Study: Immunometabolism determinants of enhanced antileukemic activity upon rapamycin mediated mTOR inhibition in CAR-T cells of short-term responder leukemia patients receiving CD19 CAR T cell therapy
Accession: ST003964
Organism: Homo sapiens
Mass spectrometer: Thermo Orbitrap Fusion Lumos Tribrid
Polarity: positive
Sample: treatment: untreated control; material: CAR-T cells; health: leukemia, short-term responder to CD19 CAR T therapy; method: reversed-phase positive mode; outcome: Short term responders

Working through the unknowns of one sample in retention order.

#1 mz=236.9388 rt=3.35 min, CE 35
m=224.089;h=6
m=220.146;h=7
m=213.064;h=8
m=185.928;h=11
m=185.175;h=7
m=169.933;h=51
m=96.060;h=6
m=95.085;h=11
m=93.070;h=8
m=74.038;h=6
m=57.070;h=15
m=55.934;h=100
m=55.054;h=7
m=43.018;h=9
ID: Reads as inorganic or metal-containing ion.

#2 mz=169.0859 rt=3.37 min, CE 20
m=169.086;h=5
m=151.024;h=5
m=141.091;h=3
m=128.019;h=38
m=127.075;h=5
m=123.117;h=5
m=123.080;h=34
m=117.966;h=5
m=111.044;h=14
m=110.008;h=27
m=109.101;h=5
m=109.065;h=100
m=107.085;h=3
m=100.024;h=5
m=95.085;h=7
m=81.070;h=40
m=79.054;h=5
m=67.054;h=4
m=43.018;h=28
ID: Likely formula C9H12O3 ([M+H]+, ion C9H13O3+).
Ranked candidates for C9H12O3 [M+H]+: 3-methyl-2-(3-oxobutyl)-2H-furan-5-one, CC(=O)CCC1OC(=O)C=C1C 0.27; 3,5-dimethyl-5-(2-oxopropyl)furan-2-one, CC(=O)CC1(C)C=C(C)C(=O)O1 0.14; CC(=O)CCC1=C(C)COC1=O (in silico) 0.05; none of these 0.54
Annotated peaks: 43.018 = C2H3O+; 79.054 = C6H7+ (loss of C3H6O3); 81.070 = C6H9+ (loss of C3H4O3); 95.085 = C7H11+ (loss of C2H2O3); 109.065 = C7H9O+ (loss of C2H4O2); 111.044 = C6H7O2+ (loss of C3H6O); 123.080 = C8H11O+ (loss of CH2O2); 127.075 = C7H11O2+ (loss of C2H2O); 169.086 = C9H13O3+ precursor

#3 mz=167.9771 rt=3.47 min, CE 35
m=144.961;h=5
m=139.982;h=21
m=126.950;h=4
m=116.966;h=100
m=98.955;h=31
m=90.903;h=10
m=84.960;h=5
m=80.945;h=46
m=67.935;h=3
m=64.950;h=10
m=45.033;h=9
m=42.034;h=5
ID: Reads as inorganic or metal-containing ion.

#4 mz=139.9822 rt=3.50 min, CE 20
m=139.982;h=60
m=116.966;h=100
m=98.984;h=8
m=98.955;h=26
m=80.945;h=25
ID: Reads as inorganic or metal-containing ion.

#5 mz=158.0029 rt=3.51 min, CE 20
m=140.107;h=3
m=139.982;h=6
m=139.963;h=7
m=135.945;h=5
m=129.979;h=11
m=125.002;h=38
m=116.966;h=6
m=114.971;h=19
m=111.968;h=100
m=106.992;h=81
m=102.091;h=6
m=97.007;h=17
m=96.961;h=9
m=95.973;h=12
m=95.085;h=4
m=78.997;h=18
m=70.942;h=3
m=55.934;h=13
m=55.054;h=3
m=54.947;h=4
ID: Reads as inorganic or metal-containing ion. This scan alone may not settle the call.

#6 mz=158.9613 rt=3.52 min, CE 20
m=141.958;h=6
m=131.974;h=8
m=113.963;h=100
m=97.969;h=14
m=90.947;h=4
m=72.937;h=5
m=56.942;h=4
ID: Reads as inorganic or metal-containing ion.

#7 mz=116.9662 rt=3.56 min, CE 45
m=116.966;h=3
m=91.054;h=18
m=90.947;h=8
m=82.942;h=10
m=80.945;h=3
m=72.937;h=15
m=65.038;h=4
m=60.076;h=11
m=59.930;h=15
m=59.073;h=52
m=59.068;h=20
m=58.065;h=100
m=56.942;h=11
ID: No annotation.

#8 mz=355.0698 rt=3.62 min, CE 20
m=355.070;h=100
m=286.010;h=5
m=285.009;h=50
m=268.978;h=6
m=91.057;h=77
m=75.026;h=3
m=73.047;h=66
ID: Reads as siloxane background ion.

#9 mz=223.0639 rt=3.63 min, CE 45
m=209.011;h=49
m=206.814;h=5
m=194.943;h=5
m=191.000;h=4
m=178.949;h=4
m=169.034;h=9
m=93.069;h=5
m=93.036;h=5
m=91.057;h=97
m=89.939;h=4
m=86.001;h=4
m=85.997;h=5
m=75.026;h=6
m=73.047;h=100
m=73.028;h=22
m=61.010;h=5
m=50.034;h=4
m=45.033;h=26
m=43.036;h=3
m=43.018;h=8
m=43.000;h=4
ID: Reads as metal adduct ion.

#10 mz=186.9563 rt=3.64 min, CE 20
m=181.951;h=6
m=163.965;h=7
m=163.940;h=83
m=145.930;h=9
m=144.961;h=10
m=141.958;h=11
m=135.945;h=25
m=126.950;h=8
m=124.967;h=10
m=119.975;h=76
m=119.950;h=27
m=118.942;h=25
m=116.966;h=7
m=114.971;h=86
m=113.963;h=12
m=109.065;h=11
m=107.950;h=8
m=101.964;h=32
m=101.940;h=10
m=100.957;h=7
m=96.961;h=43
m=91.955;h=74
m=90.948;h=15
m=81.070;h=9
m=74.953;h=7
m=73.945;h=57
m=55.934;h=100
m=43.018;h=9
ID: Reads as inorganic or metal-containing ion.

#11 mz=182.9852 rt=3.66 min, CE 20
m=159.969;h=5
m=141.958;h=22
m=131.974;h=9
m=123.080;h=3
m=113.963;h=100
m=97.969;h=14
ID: Reads as inorganic or metal-containing ion.

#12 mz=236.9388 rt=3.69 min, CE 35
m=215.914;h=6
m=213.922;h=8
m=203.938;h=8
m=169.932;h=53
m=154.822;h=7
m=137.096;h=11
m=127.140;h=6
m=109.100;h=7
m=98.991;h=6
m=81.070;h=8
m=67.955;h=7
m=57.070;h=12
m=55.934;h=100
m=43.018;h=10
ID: Reads as inorganic or metal-containing ion.

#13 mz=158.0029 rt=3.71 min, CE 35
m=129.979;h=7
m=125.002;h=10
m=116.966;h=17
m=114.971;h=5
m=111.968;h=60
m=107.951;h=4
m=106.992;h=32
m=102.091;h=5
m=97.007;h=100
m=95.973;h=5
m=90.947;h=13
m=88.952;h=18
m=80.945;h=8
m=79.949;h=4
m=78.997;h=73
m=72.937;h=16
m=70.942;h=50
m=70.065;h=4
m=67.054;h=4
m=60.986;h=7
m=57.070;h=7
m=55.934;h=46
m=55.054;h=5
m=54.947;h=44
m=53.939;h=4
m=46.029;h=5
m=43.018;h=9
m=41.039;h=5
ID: Reads as inorganic or metal-containing ion. This scan alone may not settle the call.

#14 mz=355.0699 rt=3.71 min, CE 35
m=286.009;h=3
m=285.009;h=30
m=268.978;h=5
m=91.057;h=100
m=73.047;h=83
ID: Reads as siloxane background ion.

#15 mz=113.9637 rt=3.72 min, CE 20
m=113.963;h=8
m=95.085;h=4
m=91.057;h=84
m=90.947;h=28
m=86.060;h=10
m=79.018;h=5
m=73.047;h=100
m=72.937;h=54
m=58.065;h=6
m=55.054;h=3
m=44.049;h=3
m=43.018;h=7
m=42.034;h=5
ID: Unassigned.

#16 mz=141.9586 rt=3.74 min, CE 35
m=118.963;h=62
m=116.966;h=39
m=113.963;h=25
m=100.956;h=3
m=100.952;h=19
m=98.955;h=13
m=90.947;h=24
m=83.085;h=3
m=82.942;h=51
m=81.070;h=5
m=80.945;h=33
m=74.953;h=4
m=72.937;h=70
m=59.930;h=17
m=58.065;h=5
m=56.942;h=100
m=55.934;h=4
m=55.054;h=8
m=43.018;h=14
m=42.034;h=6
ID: Reads as inorganic or metal-containing ion.

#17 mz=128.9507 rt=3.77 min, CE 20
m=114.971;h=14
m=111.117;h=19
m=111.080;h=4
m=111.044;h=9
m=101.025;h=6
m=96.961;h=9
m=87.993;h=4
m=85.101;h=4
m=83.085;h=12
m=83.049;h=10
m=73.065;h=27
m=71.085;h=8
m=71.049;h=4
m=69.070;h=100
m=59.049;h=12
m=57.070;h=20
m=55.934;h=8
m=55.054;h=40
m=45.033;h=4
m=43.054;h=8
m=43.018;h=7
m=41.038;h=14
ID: No confident match or formula.

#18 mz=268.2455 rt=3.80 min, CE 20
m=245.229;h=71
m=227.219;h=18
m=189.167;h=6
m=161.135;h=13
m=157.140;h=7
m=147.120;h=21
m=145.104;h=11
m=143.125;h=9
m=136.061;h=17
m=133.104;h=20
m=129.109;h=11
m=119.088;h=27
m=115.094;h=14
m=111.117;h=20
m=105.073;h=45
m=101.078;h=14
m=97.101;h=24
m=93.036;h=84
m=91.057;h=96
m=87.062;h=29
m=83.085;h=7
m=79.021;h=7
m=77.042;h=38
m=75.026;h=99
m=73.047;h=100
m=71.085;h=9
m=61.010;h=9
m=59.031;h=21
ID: Not annotated.

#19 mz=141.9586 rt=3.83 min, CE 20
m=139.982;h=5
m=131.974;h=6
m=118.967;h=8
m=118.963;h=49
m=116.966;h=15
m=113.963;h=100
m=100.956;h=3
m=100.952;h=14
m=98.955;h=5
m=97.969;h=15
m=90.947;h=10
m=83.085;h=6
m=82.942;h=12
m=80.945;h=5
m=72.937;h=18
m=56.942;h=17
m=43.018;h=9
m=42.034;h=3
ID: Reads as inorganic or metal-containing ion.
